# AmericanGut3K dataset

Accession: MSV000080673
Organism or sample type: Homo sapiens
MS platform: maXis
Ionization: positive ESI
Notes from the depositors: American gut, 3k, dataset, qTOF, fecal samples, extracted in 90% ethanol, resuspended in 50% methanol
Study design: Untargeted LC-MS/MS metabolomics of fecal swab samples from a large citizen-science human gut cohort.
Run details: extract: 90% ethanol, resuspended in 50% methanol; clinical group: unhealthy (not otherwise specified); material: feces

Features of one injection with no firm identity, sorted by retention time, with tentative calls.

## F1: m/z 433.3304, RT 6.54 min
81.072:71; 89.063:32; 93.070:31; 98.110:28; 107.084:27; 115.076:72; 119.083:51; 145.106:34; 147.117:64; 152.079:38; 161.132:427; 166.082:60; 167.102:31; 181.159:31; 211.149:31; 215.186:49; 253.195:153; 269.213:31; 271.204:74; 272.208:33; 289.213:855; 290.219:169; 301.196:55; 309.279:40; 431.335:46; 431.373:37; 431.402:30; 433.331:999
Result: Composition C27H45O4+; not identified further. A better scan would help confirm this.
Ranked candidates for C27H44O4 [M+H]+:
  Gitogenin, CC1CCC2(OC1)OC1CC3C4CCC5CC(O)C(O)CC5(C)C4CCC3(C)C1C2C 30%
  CC1CCC2(OC1)OC1CC3C4CCC5C(O)C(O)CCC5(C)C4CCC3(C)C1C2C 6%
  CC(C)C=CC1(O)OC2CC3C4CCC5CC(O)C(O)CC5(C)C4CCC3(C)C2C1C 5%
  Digalogenin, CC1CCC2(OC1)OC1C(O)C3C4CCC5CC(O)CCC5(C)C4CCC3(C)C1C2C 4%
  Chlorogenin, CC1CCC2(OC1)OC1CC3C4CC(O)C5CC(O)CCC5(C)C4CCC3(C)C1C2C 3%
  other 52%
Peak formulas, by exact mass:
  433.331 precursor
  309.279 C20H37O2+ loss of C7H8O2
  289.213 C19H29O2+ loss of C8H16O2
  271.204 C19H27O+ loss of C8H18O3
  161.132 C12H17+

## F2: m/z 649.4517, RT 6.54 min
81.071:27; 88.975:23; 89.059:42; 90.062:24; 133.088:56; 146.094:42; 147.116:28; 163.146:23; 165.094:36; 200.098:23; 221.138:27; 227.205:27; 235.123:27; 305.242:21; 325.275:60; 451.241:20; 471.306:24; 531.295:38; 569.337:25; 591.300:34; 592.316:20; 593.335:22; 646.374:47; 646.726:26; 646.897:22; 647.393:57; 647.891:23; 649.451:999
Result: Tentative composition C32H66NaO11+. A better scan would help confirm this.

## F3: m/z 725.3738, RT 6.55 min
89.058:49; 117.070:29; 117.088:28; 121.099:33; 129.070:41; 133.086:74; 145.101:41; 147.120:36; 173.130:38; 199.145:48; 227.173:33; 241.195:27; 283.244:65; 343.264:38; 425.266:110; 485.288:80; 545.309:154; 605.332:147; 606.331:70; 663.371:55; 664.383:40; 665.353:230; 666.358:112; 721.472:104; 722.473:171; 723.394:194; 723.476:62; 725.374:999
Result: Precursor loses C2H4O2 to 665.353, C6H12O6 to 545.309. Small ions: 145.101 C11H13+, 133.086 C6H13O3+, 129.070 C10H9+, 117.070 C9H9+, 89.058 C4H9O2+. Commonly read as 133.086 (polyethylene glycol unit), 89.058 (polyethylene glycol unit), though other structures fit.

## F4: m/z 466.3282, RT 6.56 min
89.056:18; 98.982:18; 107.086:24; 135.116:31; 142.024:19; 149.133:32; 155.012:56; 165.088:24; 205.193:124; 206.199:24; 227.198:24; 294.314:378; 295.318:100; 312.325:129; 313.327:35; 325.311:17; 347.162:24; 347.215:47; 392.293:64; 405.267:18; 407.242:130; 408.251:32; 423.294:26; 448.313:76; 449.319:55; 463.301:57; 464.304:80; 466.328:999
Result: Probably LPE O-18:1, C23H48NO6P, as [M+H]+.

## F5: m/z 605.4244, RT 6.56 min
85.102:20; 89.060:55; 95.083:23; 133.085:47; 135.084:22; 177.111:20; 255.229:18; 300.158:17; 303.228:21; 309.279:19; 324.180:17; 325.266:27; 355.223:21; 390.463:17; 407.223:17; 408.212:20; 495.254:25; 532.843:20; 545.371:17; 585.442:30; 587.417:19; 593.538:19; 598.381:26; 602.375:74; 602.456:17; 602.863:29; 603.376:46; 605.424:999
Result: Tentative composition C30H62NaO10+. A better scan would help confirm this.

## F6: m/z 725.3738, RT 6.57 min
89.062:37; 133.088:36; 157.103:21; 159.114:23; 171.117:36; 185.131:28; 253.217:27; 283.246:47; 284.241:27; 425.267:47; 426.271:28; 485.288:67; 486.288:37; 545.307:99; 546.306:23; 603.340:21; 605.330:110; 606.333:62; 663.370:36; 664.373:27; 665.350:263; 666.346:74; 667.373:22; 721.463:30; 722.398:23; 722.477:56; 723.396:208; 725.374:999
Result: Tentative composition C35H58NaO14+. A better scan would help confirm this.
Peak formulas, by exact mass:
  725.374 precursor
  664.373 C34H57NaO11+•
  663.370 C34H56NaO11+ loss of CH2O3
  545.307 C29H46NaO8+ loss of C6H12O6
  485.288 C27H42NaO6+
  426.271 C25H39NaO4+•
  185.131 C14H17+
  171.117 C13H15+

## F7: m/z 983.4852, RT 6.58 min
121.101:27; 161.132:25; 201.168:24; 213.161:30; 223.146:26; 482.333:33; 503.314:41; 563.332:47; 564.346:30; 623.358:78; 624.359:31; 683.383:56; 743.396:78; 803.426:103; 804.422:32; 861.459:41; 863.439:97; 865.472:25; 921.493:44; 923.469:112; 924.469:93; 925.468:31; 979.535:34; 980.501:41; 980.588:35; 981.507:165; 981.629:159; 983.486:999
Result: Small ions: 161.132 C12H17+, 121.101 C9H13+.

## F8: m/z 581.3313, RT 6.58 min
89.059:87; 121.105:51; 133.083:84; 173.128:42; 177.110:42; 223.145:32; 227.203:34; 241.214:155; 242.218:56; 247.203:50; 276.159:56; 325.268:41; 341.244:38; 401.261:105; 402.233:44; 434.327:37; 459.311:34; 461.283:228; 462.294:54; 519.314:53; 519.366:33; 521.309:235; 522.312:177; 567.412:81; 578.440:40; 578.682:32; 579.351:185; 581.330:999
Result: Tentative composition C31H49O10+. A better scan would help confirm this.
